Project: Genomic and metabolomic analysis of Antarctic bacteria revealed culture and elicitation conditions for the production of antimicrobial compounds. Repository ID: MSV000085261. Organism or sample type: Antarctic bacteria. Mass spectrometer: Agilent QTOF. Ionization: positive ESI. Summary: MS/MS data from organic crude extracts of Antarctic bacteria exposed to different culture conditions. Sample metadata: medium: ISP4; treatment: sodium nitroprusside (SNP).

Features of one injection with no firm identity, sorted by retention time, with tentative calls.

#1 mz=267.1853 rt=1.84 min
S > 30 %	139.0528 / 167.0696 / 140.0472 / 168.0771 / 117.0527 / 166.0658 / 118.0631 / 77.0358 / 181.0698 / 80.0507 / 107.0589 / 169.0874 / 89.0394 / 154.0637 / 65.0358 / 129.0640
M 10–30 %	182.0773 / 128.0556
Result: Probably not a sample metabolite as such: calcium adduct ion, CaC14H29NO+. Confidence 0.55.

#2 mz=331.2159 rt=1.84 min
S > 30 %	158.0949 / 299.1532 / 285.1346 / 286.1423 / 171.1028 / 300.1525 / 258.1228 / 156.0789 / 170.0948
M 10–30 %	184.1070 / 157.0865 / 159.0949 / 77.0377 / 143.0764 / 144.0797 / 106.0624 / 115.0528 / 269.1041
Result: Best ion formula, uncertain: C23H27N2+. This scan alone may not settle the call. Much of the strong signal is not assigned to this ion.

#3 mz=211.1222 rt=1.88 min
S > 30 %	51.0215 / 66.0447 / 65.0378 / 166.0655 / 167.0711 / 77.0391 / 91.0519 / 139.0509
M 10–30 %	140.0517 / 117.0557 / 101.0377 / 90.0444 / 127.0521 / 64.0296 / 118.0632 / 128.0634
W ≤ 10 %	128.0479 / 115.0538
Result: Ion C14H15N2+, likely [M+H]+ of C14H14N2; structure open. Confidence 0.88.
Fragment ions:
51.0215 = C4H3+
65.0378 = C5H5+
77.0391 = C6H5+
101.0377 = C8H5+
115.0538 = C9H7+
118.0632 = C8H8N+
128.0479 = C9H6N+
166.0655 = C12H8N+
Candidates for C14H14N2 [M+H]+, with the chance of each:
0.07 N,N-diphenylaziridin-1-amine, c1ccc(N(c2ccccc2)N2CC2)cc1
0.05 2-ethenyl-1,1-diphenylhydrazine, C=CNN(c1ccccc1)c1ccccc1
0.88 none of these

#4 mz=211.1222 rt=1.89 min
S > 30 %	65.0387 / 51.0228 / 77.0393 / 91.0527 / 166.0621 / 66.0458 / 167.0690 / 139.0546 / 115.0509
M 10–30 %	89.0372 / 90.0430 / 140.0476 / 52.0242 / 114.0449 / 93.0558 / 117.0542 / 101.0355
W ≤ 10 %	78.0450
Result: Ion C14H15N2+, likely [M+H]+ of C14H14N2; structure open. Confidence 0.88.
Fragment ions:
51.0228 = C4H3+
65.0387 = C5H5+
77.0393 = C6H5+
89.0372 = C7H5+
91.0527 = C7H7+
139.0546 = C11H7+
140.0476 = C10H6N+
Candidates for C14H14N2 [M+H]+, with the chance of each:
0.07 N,N-diphenylaziridin-1-amine, c1ccc(N(c2ccccc2)N2CC2)cc1
0.05 2-ethenyl-1,1-diphenylhydrazine, C=CNN(c1ccccc1)c1ccccc1
0.88 none of these

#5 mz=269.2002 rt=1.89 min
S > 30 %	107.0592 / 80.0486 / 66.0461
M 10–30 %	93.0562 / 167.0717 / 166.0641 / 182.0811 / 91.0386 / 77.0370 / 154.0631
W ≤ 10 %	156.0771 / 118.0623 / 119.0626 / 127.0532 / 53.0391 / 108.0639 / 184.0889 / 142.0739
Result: Likely 6PPD, CC(C)CC(C)Nc1ccc(Nc2ccccc2)cc1 (C18H24N2, [M+H]+). Likely class: Organonitrogen compounds. Confidence 0.87.
Fragment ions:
53.0391 = C4H5+
77.0370 = C6H5+ phenyl
80.0486 = C5H6N+
107.0592 = C6H7N2+
127.0532 = C10H7+
154.0631 = C11H8N+
Candidates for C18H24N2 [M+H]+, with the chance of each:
0.87 6PPD, CC(C)CC(C)Nc1ccc(Nc2ccccc2)cc1
0.04 4-N-hexan-2-yl-1-N-phenylbenzene-1,4-diamine, CCCCC(C)Nc1ccc(Nc2ccccc2)cc1
0.09 none of these

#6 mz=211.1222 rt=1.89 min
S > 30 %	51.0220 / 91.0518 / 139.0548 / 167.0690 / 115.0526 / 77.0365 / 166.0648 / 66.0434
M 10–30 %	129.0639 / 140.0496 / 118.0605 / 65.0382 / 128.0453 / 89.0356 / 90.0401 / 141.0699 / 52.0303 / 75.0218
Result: Ion C14H15N2+, likely [M+H]+ of C14H14N2; structure open. Confidence 0.86.
Fragment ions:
51.0220 = C4H3+
65.0382 = C5H5+
115.0526 = C9H7+
139.0548 = C11H7+
140.0496 = C10H6N+
141.0699 = C11H9+
166.0648 = C12H8N+
Candidates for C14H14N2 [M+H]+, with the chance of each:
0.07 N,N-diphenylaziridin-1-amine, c1ccc(N(c2ccccc2)N2CC2)cc1
0.05 2-ethenyl-1,1-diphenylhydrazine, C=CNN(c1ccccc1)c1ccccc1
0.88 none of these

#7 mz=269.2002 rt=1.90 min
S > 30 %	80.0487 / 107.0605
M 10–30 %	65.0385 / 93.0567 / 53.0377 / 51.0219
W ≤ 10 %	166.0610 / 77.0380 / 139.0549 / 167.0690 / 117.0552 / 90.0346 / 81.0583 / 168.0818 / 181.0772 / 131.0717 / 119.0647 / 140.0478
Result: Likely 6PPD, CC(C)CC(C)Nc1ccc(Nc2ccccc2)cc1 (C18H24N2, [M+H]+). Likely class: Organonitrogen compounds. Confidence 0.87.
Fragment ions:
51.0219 = C4H3+
53.0377 = C4H5+
65.0385 = C5H5+
77.0380 = C6H5+ phenyl
80.0487 = C5H6N+
90.0346 = C6H4N+
107.0605 = C6H7N2+
139.0549 = C11H7+
140.0478 = C10H6N+
168.0818 = C12H10N+
Candidates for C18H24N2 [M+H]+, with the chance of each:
0.87 6PPD, CC(C)CC(C)Nc1ccc(Nc2ccccc2)cc1
0.04 4-N-hexan-2-yl-1-N-phenylbenzene-1,4-diamine, CCCCC(C)Nc1ccc(Nc2ccccc2)cc1
0.09 none of these

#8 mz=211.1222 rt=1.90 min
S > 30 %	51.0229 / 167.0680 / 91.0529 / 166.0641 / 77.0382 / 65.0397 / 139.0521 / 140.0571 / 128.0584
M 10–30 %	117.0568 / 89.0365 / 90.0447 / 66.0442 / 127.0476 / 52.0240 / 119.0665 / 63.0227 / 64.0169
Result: Ion C14H15N2+, likely [M+H]+ of C14H14N2; structure open. Confidence 0.87.
Fragment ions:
51.0229 = C4H3+
63.0227 = C5H3+
64.0169 = C4H2N+
65.0397 = C5H5+
77.0382 = C6H5+
91.0529 = C7H7+
139.0521 = C11H7+
166.0641 = C12H8N+
Candidates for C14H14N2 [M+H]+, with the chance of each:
0.07 N,N-diphenylaziridin-1-amine, c1ccc(N(c2ccccc2)N2CC2)cc1
0.05 2-ethenyl-1,1-diphenylhydrazine, C=CNN(c1ccccc1)c1ccccc1
0.88 none of these
